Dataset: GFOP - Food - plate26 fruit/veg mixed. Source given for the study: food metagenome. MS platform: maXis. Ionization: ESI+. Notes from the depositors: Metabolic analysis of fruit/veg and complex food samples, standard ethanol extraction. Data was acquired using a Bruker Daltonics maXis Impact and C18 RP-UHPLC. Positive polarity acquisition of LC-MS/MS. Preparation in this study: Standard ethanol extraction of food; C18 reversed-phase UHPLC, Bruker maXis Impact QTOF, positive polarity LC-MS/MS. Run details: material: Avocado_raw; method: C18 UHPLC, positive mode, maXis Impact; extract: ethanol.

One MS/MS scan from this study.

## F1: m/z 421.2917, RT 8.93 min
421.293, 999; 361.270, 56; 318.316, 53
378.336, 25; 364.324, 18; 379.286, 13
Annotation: Tentatively 2-methoxyethyl (Z,12R)-12-acetyloxyoctadec-9-enoate, CCCCCCC(CC=CCCCCCCCC(=O)OCCOC)OC(C)=O or a related isomer (C23H42O5, [M+Na]+).
